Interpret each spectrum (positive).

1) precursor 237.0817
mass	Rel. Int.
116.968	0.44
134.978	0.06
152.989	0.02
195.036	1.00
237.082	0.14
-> Reads as calcium adduct ion (CaC8H21O3S+). Estimated probability 0.93. RT = 54.6 min

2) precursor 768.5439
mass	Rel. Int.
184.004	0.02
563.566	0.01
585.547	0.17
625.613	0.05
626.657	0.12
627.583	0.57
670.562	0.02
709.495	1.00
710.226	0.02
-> Tentative composition C41H80NNaO8P+. A better scan would help confirm this. RT = 54.0 min

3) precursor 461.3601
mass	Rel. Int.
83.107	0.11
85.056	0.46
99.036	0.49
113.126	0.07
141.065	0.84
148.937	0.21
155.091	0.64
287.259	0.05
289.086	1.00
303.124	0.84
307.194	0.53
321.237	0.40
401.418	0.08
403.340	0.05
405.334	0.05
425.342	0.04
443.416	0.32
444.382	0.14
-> Composition C29H49O4+; not identified further. A better scan would help confirm this. Much of the strong signal is not assigned to this ion. RT = 54.0 min

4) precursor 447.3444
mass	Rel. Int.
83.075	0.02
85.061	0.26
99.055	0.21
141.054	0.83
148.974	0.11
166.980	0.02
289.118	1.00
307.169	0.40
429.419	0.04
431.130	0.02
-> Tentative composition C28H47O4+. A better scan would help confirm this. Much of the strong signal is not assigned to this ion. RT = 54.8 min

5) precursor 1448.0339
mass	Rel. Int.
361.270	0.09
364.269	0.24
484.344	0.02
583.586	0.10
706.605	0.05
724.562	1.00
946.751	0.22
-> Tentative composition C82H149N2O14P2+. This ion alone may not settle the call. Much of the strong signal is not assigned to this ion. RT = 55.4 min

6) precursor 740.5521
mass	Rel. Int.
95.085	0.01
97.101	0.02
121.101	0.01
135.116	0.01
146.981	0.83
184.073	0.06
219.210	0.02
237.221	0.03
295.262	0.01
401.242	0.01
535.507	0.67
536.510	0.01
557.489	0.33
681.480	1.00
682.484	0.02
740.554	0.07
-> A weak lead: PC O-32:1, C40H80NO7P, [M+Na]+. Estimated probability 0.55. RT = 54.9 min.
Fragment ions: 146.981 C2H5NaO4P+; 557.489 C35H66NaO3+ loss of C5H14NO4P; 681.480 C37H71NaO7P+ loss of C3H9N; 740.554 C40H80NNaO7P+ (precursor)

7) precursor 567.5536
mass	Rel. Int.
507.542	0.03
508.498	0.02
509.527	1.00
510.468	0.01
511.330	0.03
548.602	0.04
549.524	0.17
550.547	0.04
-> Likely inorganic or metal-containing ion. A better scan would help confirm this. Estimated probability 0.78. RT = 54.3 min

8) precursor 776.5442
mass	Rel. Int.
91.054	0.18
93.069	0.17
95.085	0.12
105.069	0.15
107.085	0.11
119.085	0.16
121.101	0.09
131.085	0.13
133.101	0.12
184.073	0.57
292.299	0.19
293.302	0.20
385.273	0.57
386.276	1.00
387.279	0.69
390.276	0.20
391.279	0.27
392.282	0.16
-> Small ions: 133.101 C10H13+, 131.085 C10H11+, 121.101 C9H13+, 119.085 C9H11+, 107.085 C8H11+, 105.069 C8H9+, 95.085 C7H11+, 93.069 C7H9+, 91.054 C7H7+. Formula: undetermined. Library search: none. RT = 55.1 min

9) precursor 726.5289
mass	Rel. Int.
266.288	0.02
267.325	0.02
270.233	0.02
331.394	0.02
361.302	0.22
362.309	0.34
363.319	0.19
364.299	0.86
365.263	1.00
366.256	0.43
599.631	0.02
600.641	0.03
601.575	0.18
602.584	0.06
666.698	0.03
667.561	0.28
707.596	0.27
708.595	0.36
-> Tentative composition C41H75NO7P+. The selected precursor is its M+2 isotope peak. RT = 55.3 min

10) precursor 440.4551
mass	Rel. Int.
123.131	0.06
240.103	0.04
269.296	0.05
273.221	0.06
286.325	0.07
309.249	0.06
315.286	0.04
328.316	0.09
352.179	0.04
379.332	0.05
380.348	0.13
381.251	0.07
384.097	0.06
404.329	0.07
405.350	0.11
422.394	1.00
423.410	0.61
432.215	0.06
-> Tentative composition C27H58N3O+. A better scan would help confirm this. Much of the strong signal is not assigned to this ion. RT = 55.1 min

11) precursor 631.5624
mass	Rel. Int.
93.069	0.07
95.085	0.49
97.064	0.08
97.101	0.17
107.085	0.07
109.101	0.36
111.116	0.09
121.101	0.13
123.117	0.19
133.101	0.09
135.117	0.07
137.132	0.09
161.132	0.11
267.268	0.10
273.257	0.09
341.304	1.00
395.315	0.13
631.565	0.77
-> Likely formula C41H76O5 ([M+H-H2O]+, ion C41H75O4+). Likely class: Glycerolipids. Estimated probability 0.91. RT = 54.4 min.
Fragment ions: 93.069 C7H9+; 95.085 C7H11+; 97.064 C6H9O+; 97.101 C7H13+; 107.085 C8H11+; 109.101 C8H13+; 111.116 C8H15+; 121.101 C9H13+; 123.117 C9H15+; 133.101 C10H13+; 135.117 C10H15+; 137.132 C10H17+; 161.132 C12H17+; 267.268 C18H35O+; 273.257 C20H33+; 341.304 C21H41O3+; 395.315 C24H43O4+; 631.565 C41H75O4+ (precursor)

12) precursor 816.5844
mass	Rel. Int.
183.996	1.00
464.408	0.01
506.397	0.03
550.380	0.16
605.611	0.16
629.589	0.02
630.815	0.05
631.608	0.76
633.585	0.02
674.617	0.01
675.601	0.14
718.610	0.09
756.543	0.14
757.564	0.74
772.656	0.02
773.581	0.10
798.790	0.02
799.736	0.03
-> Tentative composition C46H84NNaO7P+. This ion alone may not settle the call. RT = 54.5 min

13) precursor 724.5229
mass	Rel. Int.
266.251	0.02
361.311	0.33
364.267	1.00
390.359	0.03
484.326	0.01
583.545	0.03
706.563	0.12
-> Tentative composition C41H75NO7P+. A better scan would help confirm this. RT = 55.0 min

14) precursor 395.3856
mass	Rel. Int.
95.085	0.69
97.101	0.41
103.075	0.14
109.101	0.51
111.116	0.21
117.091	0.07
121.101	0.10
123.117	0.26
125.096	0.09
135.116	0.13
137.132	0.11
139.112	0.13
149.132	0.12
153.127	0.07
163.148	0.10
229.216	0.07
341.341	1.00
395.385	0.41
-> Tentative composition C26H51O2+. Estimated probability 0.89. RT = 54.6 min.
Fragment ions: 95.085 C7H11+; 97.101 C7H13+; 103.075 C5H11O2+; 109.101 C8H13+; 111.116 C8H15+; 117.091 C6H13O2+; 121.101 C9H13+; 123.117 C9H15+; 125.096 C8H13O+; 135.116 C10H15+; 137.132 C10H17+; 139.112 C9H15O+; 149.132 C11H17+; 153.127 C10H17O+; 163.148 C12H19+; 229.216 C14H29O2+ loss of C12H22; 341.341 C22H45O2+ loss of C4H6; 395.385 C26H51O2+ (precursor)

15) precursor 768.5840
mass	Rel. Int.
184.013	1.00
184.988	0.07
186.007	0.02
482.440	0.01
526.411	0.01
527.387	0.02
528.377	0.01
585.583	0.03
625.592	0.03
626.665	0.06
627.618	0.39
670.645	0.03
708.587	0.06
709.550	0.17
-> A weak lead: PC 36:2, C44H84NO8P, [M+H-H2O]+. A better scan would help confirm this. Estimated probability 0.55. RT = 55.0 min.
Fragment ions: 709.550 C42H78O6P+ loss of C2H5NO

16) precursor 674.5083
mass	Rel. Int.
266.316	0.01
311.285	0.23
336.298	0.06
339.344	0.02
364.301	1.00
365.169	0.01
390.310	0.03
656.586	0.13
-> Tentative composition C37H73NO7P+. RT = 54.8 min

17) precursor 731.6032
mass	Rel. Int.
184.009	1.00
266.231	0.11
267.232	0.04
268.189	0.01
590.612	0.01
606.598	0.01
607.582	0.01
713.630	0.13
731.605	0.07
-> Composition C41H84N2O6P+; not identified further. A better scan would help confirm this. RT = 54.8 min

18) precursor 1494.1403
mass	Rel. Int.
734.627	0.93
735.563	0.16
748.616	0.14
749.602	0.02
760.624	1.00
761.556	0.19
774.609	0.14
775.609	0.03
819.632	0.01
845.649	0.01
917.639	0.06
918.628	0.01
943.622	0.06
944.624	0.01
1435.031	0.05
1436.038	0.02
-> Tentative composition C80H164N2NaO16P2+. This ion alone may not settle the call. Much of the strong signal is not assigned to this ion. RT = 55.2 min

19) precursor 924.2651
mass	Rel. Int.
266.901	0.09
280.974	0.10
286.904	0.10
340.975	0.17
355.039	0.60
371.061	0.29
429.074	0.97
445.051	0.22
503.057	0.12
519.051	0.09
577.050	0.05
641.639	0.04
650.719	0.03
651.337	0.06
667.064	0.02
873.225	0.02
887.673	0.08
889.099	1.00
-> Likely siloxane background ion. A better scan would help confirm this. Estimated probability 0.93. RT = 54.4 min

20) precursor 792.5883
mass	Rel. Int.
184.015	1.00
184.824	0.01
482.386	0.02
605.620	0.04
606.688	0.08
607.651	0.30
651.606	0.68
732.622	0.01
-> Tentative composition C46H83NO7P+. A better scan would help confirm this. Estimated probability 0.64. RT = 54.6 min.
Fragment ions: 184.015 C7H7NO3P+; 651.606 C45H79O2+ loss of CH4NO5P

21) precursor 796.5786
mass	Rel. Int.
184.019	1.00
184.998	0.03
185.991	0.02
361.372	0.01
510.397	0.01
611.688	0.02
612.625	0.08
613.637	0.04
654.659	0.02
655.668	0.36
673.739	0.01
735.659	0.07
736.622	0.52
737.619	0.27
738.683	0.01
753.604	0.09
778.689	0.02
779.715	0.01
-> Tentative composition C45H83NO8P+. Much of the strong signal is not assigned to this ion. RT = 54.9 min

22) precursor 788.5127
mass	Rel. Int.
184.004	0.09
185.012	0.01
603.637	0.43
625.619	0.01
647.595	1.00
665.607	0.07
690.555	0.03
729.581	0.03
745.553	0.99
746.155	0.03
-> Tentative composition C43H76NNaO8P+. A better scan would help confirm this. Much of the strong signal is not assigned to this ion. RT = 54.1 min

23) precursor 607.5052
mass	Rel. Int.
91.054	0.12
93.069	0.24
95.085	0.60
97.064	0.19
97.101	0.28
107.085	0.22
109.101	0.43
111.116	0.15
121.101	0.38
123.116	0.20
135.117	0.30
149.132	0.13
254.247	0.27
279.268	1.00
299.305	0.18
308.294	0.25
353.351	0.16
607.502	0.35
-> Tentative composition C41H67O3+. RT = 54.8 min.
Fragment ions: 91.054 C7H7+; 93.069 C7H9+; 95.085 C7H11+; 97.064 C6H9O+; 97.101 C7H13+; 107.085 C8H11+; 109.101 C8H13+; 111.116 C8H15+; 121.101 C9H13+; 123.116 C9H15+; 135.117 C10H15+; 149.132 C11H17+; 279.268 C19H35O+; 607.502 C41H67O3+ (precursor)

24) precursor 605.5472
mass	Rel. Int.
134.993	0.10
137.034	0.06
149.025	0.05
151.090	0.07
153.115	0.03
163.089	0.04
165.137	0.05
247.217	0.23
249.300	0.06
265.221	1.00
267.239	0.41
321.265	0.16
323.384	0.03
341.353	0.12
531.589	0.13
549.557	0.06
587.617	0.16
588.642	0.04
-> Tentative composition C39H73O4+. RT = 54.9 min

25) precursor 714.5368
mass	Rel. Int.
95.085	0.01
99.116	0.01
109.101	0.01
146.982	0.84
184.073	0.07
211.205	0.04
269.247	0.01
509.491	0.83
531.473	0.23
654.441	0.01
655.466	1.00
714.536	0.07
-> Probably PC O-30:0, C38H78NO7P, as [M+Na]+. Estimated probability 0.89. RT = 54.1 min.
Fragment ions: 146.982 C2H5NaO4P+; 211.205 C14H27O+; 509.491 C33H65O3+; 531.473 C33H64NaO3+ loss of C5H14NO4P; 655.466 C35H69NaO7P+ loss of C3H9N; 714.536 C38H78NNaO7P+ (precursor)

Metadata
Species: Homo sapiens
Mass spectrometer: LTQ Orbitrap Velos
Sample: material: Calu-3 2B4 cells; time: 7 hours; treatment: MERS-CoV expressing RFP infection; method: lipidomics, positive mode
Dataset: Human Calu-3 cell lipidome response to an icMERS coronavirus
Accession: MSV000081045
